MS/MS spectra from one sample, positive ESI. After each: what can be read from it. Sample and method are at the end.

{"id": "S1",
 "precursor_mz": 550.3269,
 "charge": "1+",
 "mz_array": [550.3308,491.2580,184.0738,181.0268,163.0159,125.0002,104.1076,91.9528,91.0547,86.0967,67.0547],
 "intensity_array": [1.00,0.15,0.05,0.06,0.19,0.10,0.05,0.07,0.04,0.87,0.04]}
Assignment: Best ion formula, uncertain: C30H49NO6P+. Class: Glycerophospholipids. Estimated probability 0.64. RT = 2.5 min CE 27.5.
Fragment ions: 67.0547 C5H7+ | 86.0967 C5H12N+ | 91.0547 C7H7+ | 104.1076 C5H14NO+ | 125.0002 C2H6O4P+ | 163.0159 C5H8O4P+ | 181.0268 C5H10O5P+ | 184.0738 C5H15NO4P+ | 491.2580 C27H40O6P+ loss of C3H9N | 550.3308 C30H49NO6P+ (precursor)
Ranked candidates for C30H49NO6P [M]+: 0.09 CCC=CCC=CCC=CCC=CCC=CCC=CCCC(=O)OCC1COP(=O)(OCC[N+](C)(C)C)O1 (in silico) | 0.91 something else

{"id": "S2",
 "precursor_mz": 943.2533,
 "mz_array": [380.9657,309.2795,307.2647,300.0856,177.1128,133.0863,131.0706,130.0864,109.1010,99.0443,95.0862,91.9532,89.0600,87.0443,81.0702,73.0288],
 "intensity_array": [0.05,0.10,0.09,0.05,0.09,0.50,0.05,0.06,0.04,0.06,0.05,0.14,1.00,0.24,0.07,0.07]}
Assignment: Small ions: 95.0862 C7H11+, 89.0600 C4H9O2+, 87.0443 C4H7O2+, 81.0702 C6H9+, 73.0288 C3H5O2+. Formula: undetermined. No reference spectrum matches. RT = 2.4 min CE 27.5.

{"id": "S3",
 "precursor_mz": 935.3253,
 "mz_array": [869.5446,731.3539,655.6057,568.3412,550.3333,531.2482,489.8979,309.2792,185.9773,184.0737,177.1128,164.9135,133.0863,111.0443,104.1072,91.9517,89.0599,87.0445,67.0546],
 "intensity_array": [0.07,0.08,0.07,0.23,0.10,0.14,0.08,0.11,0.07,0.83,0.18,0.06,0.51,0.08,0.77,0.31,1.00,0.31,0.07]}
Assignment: Small ions: 104.1072 C5H14NO+, 89.0599 C4H9O2+, 87.0445 C4H7O2+, 67.0546 C5H7+. Formula: undetermined. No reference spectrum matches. RT = 2.4 min CE 27.5.

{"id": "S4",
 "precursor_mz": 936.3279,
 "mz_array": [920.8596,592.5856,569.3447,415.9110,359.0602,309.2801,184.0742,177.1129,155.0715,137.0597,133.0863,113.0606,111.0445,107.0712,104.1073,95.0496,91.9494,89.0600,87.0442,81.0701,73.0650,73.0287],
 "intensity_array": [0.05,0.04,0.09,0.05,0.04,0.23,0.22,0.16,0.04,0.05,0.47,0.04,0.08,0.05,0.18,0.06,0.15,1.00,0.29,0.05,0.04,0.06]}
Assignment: Small ions: 104.1073 C5H14NO+, 89.0600 C4H9O2+, 87.0442 C4H7O2+, 73.0287 C3H5O2+. Formula: undetermined. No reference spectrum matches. The spectrum may be mixed. RT = 2.4 min CE 27.5.

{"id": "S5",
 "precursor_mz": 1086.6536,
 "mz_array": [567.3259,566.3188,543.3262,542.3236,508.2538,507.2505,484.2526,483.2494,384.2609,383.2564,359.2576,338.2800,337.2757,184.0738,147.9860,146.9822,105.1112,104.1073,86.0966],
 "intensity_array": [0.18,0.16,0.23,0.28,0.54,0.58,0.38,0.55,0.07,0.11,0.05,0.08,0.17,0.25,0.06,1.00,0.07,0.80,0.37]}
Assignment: Small ions: 104.1073 C5H14NO+, 86.0966 C5H12N+. Formula: undetermined. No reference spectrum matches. RT = 2.5 min CE 27.5.

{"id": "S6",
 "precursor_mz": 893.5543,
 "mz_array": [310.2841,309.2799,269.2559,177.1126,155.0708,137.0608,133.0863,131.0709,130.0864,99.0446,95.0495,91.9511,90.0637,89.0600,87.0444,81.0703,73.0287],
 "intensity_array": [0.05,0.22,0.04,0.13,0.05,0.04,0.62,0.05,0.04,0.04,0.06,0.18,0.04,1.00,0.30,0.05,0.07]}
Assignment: Small ions: 89.0600 C4H9O2+, 87.0444 C4H7O2+, 81.0703 C6H9+, 73.0287 C3H5O2+. Formula: undetermined. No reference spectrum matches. The spectrum may be mixed. RT = 2.4 min CE 27.5.

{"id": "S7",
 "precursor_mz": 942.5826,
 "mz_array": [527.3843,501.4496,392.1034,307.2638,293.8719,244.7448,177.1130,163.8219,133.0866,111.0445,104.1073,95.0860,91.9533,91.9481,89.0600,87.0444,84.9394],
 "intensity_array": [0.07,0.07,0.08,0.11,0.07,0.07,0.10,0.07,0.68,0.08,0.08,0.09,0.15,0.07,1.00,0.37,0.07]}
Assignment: Best ion formula, uncertain: C42H88NO21+. Estimated probability 0.51. RT = 2.4 min CE 27.5.
Fragment ions: 87.0444 C4H7O2+ | 89.0600 C4H9O2+ | 95.0860 C7H11+ | 111.0445 C6H7O2+ | 133.0866 C6H13O3+ | 177.1130 C8H17O4+ | 307.2638 C20H35O2+ | 392.1034 C11H22NO14+ | 527.3843 C26H55O10+
Ranked candidates for C42H84O21 [M+NH4]+: 0.24 C=COCCOCCOCCOCCOCCOCCOCCOCCOCCOCCOCCOCCOCCOCCOCCOCCOCCOCCOCCOCCO | 0.11 CC(C)(C)OC(=O)COCCOCCOCCOCCOCCOCCOCCOCCOCCOCCOCCOCCOCCOCCOCCOCCOCCOCCO | 0.65 something else

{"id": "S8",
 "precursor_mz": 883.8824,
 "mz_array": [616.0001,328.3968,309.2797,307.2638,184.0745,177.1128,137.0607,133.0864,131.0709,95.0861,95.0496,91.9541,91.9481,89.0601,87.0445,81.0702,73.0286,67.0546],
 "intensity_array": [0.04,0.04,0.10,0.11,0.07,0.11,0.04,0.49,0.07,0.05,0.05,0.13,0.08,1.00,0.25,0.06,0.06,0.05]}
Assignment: Small ions: 95.0861 C7H11+, 89.0601 C4H9O2+, 87.0445 C4H7O2+, 81.0702 C6H9+, 73.0286 C3H5O2+, 67.0546 C5H7+. Formula: undetermined. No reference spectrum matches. The spectrum may be mixed. RT = 2.4 min CE 27.5.

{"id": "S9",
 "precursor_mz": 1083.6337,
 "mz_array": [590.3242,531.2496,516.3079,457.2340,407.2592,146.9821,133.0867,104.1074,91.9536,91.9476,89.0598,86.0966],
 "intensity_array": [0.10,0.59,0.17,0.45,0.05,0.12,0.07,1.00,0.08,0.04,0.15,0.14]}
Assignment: Small ions: 104.1074 C5H14NO+, 89.0598 C4H9O2+, 86.0966 C5H12N+. Formula: undetermined. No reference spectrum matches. RT = 2.5 min CE 27.5.

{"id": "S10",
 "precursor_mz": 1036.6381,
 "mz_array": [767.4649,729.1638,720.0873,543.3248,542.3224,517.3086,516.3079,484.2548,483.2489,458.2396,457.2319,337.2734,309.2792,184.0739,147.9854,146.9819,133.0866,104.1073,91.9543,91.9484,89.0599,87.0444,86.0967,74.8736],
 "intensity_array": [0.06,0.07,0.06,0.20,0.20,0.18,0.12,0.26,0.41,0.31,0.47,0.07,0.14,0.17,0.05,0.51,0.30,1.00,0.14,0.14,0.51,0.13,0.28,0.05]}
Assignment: Small ions: 104.1073 C5H14NO+, 89.0599 C4H9O2+, 87.0444 C4H7O2+, 86.0967 C5H12N+. Formula: undetermined. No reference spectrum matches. RT = 2.5 min CE 27.5.

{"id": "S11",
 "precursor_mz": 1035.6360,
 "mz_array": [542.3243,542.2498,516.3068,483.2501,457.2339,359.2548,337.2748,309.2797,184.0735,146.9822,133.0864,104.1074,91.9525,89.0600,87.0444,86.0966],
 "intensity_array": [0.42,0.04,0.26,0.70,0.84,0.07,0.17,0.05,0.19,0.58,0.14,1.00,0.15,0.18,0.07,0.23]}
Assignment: A weak lead: LPC 18:3, C26H48NO7P, [2M+H]+. Another ion of the same compound would help confirm this. Estimated probability 0.54. RT = 2.5 min CE 27.5.
Fragment ions: 86.0966 C5H12N+ | 87.0444 C4H7O2+ | 104.1074 C5H14NO+ | 184.0735 C5H15NO4P+ | 309.2797 C20H37O2+ | 337.2748 C21H37O3+ | 359.2548 C18H35N2O5+

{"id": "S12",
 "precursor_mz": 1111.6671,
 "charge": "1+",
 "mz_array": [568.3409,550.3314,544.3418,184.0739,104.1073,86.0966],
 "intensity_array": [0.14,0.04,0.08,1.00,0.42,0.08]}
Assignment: Best ion formula, uncertain: C56H100N2NaO14P2+. What was isolated is the M+2 isotope of that ion. Estimated probability 0.66. RT = 2.5 min CE 27.5.

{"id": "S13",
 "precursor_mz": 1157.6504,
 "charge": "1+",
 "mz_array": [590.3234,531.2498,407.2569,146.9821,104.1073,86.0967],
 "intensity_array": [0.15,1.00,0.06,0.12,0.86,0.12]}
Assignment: Best ion formula, uncertain: C60H100N2NaO14P2+. Much of the strong signal is not assigned to this ion. RT = 2.5 min CE 27.5.

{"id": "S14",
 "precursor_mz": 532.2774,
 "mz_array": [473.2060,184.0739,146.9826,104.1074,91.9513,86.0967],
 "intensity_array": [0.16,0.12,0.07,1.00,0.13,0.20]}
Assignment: Small ions: 104.1074 C5H14NO+, 86.0967 C5H12N+. Formula: undetermined. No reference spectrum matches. The spectrum may be mixed. RT = 2.4 min CE 27.5.

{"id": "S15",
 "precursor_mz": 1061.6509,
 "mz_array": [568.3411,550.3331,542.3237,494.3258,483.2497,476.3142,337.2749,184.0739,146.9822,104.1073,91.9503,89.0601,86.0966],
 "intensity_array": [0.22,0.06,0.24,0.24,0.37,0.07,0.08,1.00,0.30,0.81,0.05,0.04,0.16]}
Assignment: Best ion formula, uncertain: C52H100N2NaO14P2+. Estimated probability 0.57. RT = 2.5 min CE 27.5.
Fragment ions: 86.0966 C5H12N+ | 104.1073 C5H14NO+ | 146.9822 C2H5NaO4P+

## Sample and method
Organism: Mus musculus
MS platform: Thermo Q Exactive Orbitrap
Study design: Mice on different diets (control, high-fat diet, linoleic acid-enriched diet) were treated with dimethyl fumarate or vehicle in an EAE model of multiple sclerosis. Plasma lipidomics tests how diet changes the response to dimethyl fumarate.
Material: blood plasma
Medium: control diet
Treatment: vehicle
Sample metadata: chromatography: Reversed phase; Thermo Acclaim C30 (150 x 2.1mm,3um); diet: ctrl
Dataset: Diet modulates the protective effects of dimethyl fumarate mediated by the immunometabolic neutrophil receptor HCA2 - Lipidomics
